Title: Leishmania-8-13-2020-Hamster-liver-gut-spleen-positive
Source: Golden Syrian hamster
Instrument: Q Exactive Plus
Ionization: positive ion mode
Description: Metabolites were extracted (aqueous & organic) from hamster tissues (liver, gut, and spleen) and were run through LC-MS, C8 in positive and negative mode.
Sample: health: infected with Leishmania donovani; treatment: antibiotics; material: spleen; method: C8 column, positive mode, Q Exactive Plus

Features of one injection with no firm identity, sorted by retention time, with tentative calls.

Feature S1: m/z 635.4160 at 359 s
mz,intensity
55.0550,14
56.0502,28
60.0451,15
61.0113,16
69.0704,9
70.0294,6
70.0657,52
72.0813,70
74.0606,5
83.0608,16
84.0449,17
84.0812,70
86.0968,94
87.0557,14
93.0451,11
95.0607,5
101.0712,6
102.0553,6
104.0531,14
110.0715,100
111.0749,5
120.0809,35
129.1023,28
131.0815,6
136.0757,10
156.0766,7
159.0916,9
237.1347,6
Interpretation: Fragments with one fitting formula: 159.0916 C10H11N2+, 156.0766 C6H10N3O2+, 131.0815 C5H11N2O2+, 120.0809 C8H10N+, 110.0715 C5H8N3+, 102.0553 C4H8NO2+, 101.0712 C4H9N2O+, 95.0607 C5H7N2+, 93.0451 C5H5N2+, 87.0557 C3H7N2O+, 86.0968 C5H12N+, 84.0812 C5H10N+, 84.0449 C4H6NO+, 83.0608 C4H7N2+, 74.0606 C3H8NO+, 72.0813 C4H10N+, 70.0657 C4H8N+, 70.0294 C3H4NO+, 69.0704 C5H9+, 60.0451 C2H6NO+, 56.0502 C3H6N+, 55.0550 C4H7+. Commonly read as 120.0809 (phenylalanine immonium), 110.0715 (histidine immonium), 86.0968 (leucine or isoleucine immonium), though other structures fit.

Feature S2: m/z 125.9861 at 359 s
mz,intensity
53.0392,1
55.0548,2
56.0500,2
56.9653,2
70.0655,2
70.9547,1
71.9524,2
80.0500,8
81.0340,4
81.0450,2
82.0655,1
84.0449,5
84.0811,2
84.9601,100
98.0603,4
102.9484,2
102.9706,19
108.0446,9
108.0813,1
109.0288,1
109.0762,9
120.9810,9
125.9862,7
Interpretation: Reads as calcium adduct ion (CaC3H4NO2+).

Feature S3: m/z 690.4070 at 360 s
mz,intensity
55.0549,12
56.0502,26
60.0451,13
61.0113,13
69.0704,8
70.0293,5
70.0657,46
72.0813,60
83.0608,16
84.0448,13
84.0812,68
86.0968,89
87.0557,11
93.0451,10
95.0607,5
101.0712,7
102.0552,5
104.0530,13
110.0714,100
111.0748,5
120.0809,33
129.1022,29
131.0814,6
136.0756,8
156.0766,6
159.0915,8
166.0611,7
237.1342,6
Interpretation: Fragments with one fitting formula: 159.0915 C10H11N2+, 156.0766 C6H10N3O2+, 131.0814 C5H11N2O2+, 120.0809 C8H10N+, 110.0714 C5H8N3+, 102.0552 C4H8NO2+, 101.0712 C4H9N2O+, 95.0607 C5H7N2+, 93.0451 C5H5N2+, 87.0557 C3H7N2O+, 86.0968 C5H12N+, 84.0812 C5H10N+, 84.0448 C4H6NO+, 83.0608 C4H7N2+, 72.0813 C4H10N+, 70.0657 C4H8N+, 70.0293 C3H4NO+, 69.0704 C5H9+, 60.0451 C2H6NO+, 56.0502 C3H6N+, 55.0549 C4H7+. Commonly read as 120.0809 (phenylalanine immonium), 110.0714 (histidine immonium), 86.0968 (leucine or isoleucine immonium), though other structures fit.

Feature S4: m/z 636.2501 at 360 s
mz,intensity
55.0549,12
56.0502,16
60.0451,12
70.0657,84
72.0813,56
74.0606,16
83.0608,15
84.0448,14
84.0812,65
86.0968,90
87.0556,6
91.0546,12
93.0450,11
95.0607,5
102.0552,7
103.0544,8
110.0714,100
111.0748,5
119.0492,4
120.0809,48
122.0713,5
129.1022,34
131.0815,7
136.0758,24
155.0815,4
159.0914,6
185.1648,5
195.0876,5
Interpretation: Best ion formula, uncertain: C27H42NO16+. This spectrum alone may not be enough to confirm it.
Peak assignments: 55.0549 C4H7+; 56.0502 C3H6N+; 60.0451 C2H6NO+; 70.0657 C4H8N+; 72.0813 C4H10N+; 74.0606 C3H8NO+; 84.0448 C4H6NO+; 84.0812 C5H10N+; 86.0968 C5H12N+; 91.0546 C7H7+; 102.0552 C4H8NO2+; 103.0544 C8H7+; 119.0492 C8H7O+; 120.0809 C8H10N+; 136.0758 C8H10NO+; 195.0876 C7H15O6+

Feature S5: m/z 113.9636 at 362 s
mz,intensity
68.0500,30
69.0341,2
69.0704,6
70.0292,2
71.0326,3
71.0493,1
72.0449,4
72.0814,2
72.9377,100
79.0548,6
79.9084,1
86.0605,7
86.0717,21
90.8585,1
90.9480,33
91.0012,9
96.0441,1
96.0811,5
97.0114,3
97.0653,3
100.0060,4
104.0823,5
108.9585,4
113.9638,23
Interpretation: Reads as iron adduct ion (FeC2H4NO+).

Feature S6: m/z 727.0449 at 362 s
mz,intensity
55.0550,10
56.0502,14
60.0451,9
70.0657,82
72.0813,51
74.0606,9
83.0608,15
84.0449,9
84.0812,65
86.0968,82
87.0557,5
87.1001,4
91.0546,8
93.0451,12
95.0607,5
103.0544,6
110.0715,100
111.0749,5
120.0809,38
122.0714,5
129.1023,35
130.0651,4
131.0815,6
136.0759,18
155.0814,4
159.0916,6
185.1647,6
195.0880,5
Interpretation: Fragments with one fitting formula: 159.0916 C10H11N2+, 131.0815 C5H11N2O2+, 122.0714 C6H8N3+, 120.0809 C8H10N+, 110.0715 C5H8N3+, 103.0544 C8H7+, 93.0451 C5H5N2+, 91.0546 C7H7+, 87.0557 C3H7N2O+, 86.0968 C5H12N+, 84.0812 C5H10N+, 84.0449 C4H6NO+, 83.0608 C4H7N2+, 74.0606 C3H8NO+, 72.0813 C4H10N+, 70.0657 C4H8N+, 60.0451 C2H6NO+, 56.0502 C3H6N+, 55.0550 C4H7+. Commonly read as 120.0809 (phenylalanine immonium), 110.0715 (histidine immonium), 86.0968 (leucine or isoleucine immonium), though other structures fit.

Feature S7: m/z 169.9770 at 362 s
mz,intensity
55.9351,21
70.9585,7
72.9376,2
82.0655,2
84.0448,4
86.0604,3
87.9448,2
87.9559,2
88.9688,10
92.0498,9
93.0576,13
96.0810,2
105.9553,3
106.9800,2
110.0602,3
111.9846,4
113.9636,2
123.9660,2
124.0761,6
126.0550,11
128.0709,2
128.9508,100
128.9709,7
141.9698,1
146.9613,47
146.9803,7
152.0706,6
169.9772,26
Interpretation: Likely inorganic or metal-containing ion.

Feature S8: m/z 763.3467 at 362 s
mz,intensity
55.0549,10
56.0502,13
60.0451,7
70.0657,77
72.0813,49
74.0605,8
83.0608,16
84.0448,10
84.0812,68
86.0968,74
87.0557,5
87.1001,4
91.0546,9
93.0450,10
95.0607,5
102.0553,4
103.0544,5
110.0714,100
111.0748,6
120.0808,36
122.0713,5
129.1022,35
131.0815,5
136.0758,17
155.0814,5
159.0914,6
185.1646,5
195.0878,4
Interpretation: Fragments with one fitting formula: 159.0914 C10H11N2+, 131.0815 C5H11N2O2+, 122.0713 C6H8N3+, 120.0808 C8H10N+, 110.0714 C5H8N3+, 95.0607 C5H7N2+, 93.0450 C5H5N2+, 91.0546 C7H7+, 86.0968 C5H12N+, 84.0812 C5H10N+, 84.0448 C4H6NO+, 83.0608 C4H7N2+, 74.0605 C3H8NO+, 72.0813 C4H10N+, 70.0657 C4H8N+, 60.0451 C2H6NO+, 56.0502 C3H6N+, 55.0549 C4H7+. Commonly read as 120.0808 (phenylalanine immonium), 110.0714 (histidine immonium), 86.0968 (leucine or isoleucine immonium), though other structures fit.

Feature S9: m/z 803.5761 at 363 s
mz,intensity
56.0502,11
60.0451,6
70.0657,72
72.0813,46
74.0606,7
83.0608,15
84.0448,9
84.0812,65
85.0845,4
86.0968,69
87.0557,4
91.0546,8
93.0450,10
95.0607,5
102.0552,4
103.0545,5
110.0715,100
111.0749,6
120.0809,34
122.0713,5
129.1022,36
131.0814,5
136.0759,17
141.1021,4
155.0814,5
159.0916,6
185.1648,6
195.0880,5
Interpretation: Fragments with one fitting formula: 159.0916 C10H11N2+, 122.0713 C6H8N3+, 120.0809 C8H10N+, 110.0715 C5H8N3+, 93.0450 C5H5N2+, 91.0546 C7H7+, 86.0968 C5H12N+, 84.0812 C5H10N+, 84.0448 C4H6NO+, 83.0608 C4H7N2+, 74.0606 C3H8NO+, 72.0813 C4H10N+, 70.0657 C4H8N+, 60.0451 C2H6NO+, 56.0502 C3H6N+. Commonly read as 120.0809 (phenylalanine immonium), 110.0715 (histidine immonium), 86.0968 (leucine or isoleucine immonium), though other structures fit.

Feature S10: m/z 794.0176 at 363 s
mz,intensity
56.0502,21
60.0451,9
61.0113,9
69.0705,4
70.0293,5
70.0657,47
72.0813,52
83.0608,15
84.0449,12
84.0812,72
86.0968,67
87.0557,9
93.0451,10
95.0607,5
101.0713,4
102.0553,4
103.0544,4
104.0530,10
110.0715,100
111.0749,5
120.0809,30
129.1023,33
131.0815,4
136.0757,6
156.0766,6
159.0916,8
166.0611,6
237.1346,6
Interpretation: Fragments with one fitting formula: 159.0916 C10H11N2+, 156.0766 C6H10N3O2+, 120.0809 C8H10N+, 110.0715 C5H8N3+, 95.0607 C5H7N2+, 93.0451 C5H5N2+, 87.0557 C3H7N2O+, 86.0968 C5H12N+, 84.0812 C5H10N+, 84.0449 C4H6NO+, 83.0608 C4H7N2+, 72.0813 C4H10N+, 70.0657 C4H8N+, 60.0451 C2H6NO+, 56.0502 C3H6N+. Commonly read as 120.0809 (phenylalanine immonium), 110.0715 (histidine immonium), 86.0968 (leucine or isoleucine immonium), though other structures fit.

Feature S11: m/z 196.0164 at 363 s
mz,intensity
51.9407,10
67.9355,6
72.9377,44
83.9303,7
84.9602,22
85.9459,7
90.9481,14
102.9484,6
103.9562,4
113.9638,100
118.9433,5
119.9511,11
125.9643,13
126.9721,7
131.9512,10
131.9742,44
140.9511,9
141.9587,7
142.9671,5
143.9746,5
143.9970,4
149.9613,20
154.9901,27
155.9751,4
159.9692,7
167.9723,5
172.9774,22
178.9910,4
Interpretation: Likely inorganic or metal-containing ion.

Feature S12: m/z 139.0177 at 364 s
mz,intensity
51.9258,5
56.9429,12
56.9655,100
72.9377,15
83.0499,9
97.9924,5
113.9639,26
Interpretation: Likely inorganic or metal-containing ion.

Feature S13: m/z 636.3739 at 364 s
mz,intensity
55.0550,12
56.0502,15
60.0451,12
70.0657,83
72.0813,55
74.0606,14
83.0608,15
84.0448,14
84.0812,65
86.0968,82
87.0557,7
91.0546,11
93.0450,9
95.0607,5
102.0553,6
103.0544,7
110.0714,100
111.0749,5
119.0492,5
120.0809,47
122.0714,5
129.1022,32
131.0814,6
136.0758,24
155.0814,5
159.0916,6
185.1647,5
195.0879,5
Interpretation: Fragments with one fitting formula: 159.0916 C10H11N2+, 131.0814 C5H11N2O2+, 122.0714 C6H8N3+, 120.0809 C8H10N+, 110.0714 C5H8N3+, 103.0544 C8H7+, 102.0553 C4H8NO2+, 93.0450 C5H5N2+, 91.0546 C7H7+, 87.0557 C3H7N2O+, 86.0968 C5H12N+, 84.0812 C5H10N+, 84.0448 C4H6NO+, 83.0608 C4H7N2+, 74.0606 C3H8NO+, 72.0813 C4H10N+, 70.0657 C4H8N+, 60.0451 C2H6NO+, 56.0502 C3H6N+, 55.0550 C4H7+. Commonly read as 120.0809 (phenylalanine immonium), 110.0714 (histidine immonium), 86.0968 (leucine or isoleucine immonium), though other structures fit.

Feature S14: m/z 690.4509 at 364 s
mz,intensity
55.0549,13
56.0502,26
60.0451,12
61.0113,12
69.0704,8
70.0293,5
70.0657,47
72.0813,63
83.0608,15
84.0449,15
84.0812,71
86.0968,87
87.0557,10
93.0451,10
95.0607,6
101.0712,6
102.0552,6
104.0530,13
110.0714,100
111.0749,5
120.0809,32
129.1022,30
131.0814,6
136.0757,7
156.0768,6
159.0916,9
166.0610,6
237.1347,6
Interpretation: Fragments with one fitting formula: 159.0916 C10H11N2+, 156.0768 C6H10N3O2+, 131.0814 C5H11N2O2+, 120.0809 C8H10N+, 110.0714 C5H8N3+, 102.0552 C4H8NO2+, 101.0712 C4H9N2O+, 95.0607 C5H7N2+, 93.0451 C5H5N2+, 87.0557 C3H7N2O+, 86.0968 C5H12N+, 84.0812 C5H10N+, 84.0449 C4H6NO+, 83.0608 C4H7N2+, 72.0813 C4H10N+, 70.0657 C4H8N+, 70.0293 C3H4NO+, 69.0704 C5H9+, 60.0451 C2H6NO+, 56.0502 C3H6N+, 55.0549 C4H7+. Commonly read as 120.0809 (phenylalanine immonium), 110.0714 (histidine immonium), 86.0968 (leucine or isoleucine immonium), though other structures fit.

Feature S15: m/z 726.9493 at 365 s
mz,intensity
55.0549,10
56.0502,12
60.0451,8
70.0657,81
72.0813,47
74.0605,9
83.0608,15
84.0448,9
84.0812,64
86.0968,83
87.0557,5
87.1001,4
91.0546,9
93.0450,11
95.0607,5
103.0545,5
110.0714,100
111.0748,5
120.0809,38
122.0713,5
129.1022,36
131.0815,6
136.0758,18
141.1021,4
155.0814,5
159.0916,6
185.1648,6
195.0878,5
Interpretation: Fragments with one fitting formula: 159.0916 C10H11N2+, 131.0815 C5H11N2O2+, 122.0713 C6H8N3+, 120.0809 C8H10N+, 110.0714 C5H8N3+, 93.0450 C5H5N2+, 91.0546 C7H7+, 87.0557 C3H7N2O+, 86.0968 C5H12N+, 84.0812 C5H10N+, 84.0448 C4H6NO+, 83.0608 C4H7N2+, 74.0605 C3H8NO+, 72.0813 C4H10N+, 70.0657 C4H8N+, 60.0451 C2H6NO+, 56.0502 C3H6N+, 55.0549 C4H7+. Commonly read as 120.0809 (phenylalanine immonium), 110.0714 (histidine immonium), 86.0968 (leucine or isoleucine immonium), though other structures fit.

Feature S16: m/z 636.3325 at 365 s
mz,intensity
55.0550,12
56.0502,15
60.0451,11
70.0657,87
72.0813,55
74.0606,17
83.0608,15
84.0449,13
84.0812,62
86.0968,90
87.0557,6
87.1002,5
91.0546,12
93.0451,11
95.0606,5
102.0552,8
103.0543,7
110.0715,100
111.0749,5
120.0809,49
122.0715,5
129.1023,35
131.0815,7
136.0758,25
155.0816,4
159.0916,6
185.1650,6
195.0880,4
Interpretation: Fragments with one fitting formula: 159.0916 C10H11N2+, 131.0815 C5H11N2O2+, 122.0715 C6H8N3+, 120.0809 C8H10N+, 110.0715 C5H8N3+, 103.0543 C8H7+, 102.0552 C4H8NO2+, 93.0451 C5H5N2+, 91.0546 C7H7+, 87.0557 C3H7N2O+, 86.0968 C5H12N+, 84.0812 C5H10N+, 84.0449 C4H6NO+, 83.0608 C4H7N2+, 74.0606 C3H8NO+, 72.0813 C4H10N+, 70.0657 C4H8N+, 60.0451 C2H6NO+, 56.0502 C3H6N+, 55.0550 C4H7+. Commonly read as 120.0809 (phenylalanine immonium), 110.0715 (histidine immonium), 86.0968 (leucine or isoleucine immonium), though other structures fit.

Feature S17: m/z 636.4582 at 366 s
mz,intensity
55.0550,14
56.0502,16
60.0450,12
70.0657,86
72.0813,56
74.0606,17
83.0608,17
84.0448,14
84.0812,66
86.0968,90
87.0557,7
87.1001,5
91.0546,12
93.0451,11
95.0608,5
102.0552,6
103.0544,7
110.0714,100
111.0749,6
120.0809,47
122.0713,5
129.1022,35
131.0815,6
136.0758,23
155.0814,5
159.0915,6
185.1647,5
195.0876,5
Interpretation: Tentative formulas, best first: C35H62N3O7+ (100% of fragment height). Fragments with one fitting formula: 159.0915 C10H11N2+, 131.0815 C5H11N2O2+, 120.0809 C8H10N+, 110.0714 C5H8N3+, 103.0544 C8H7+, 102.0552 C4H8NO2+, 95.0608 C5H7N2+, 93.0451 C5H5N2+, 91.0546 C7H7+, 87.0557 C3H7N2O+, 86.0968 C5H12N+, 84.0812 C5H10N+, 84.0448 C4H6NO+, 83.0608 C4H7N2+, 74.0606 C3H8NO+, 72.0813 C4H10N+, 70.0657 C4H8N+, 60.0450 C2H6NO+, 56.0502 C3H6N+, 55.0550 C4H7+. Commonly read as 120.0809 (phenylalanine immonium), 110.0714 (histidine immonium), 86.0968 (leucine or isoleucine immonium), though other structures fit.

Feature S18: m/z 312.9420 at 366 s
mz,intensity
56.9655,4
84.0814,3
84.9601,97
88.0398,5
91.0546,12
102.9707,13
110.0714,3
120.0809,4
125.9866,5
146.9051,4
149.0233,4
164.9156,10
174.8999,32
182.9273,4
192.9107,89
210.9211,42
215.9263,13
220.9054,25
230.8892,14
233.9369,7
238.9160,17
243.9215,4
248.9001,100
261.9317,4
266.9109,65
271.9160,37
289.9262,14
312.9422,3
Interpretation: Likely inorganic or metal-containing ion.

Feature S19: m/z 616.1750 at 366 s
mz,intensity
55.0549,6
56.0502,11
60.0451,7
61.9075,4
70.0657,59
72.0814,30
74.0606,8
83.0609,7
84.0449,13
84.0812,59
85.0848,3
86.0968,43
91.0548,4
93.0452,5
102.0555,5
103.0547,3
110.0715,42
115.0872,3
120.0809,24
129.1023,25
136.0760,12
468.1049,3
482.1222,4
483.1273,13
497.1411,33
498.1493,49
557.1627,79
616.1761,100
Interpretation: Tentative formulas, best first: C28H30N3O13+ (100% of fragment height). Fragments with one fitting formula: 136.0760 C8H10NO+, 120.0809 C8H10N+, 110.0715 C5H8N3+, 102.0555 C4H8NO2+, 93.0452 C5H5N2+, 91.0548 C7H7+, 86.0968 C5H12N+, 84.0812 C5H10N+, 84.0449 C4H6NO+, 83.0609 C4H7N2+, 74.0606 C3H8NO+, 72.0814 C4H10N+, 70.0657 C4H8N+, 60.0451 C2H6NO+, 56.0502 C3H6N+, 55.0549 C4H7+. Commonly read as 136.0760 (tyrosine immonium), 120.0809 (phenylalanine immonium), 110.0715 (histidine immonium), though other structures fit.
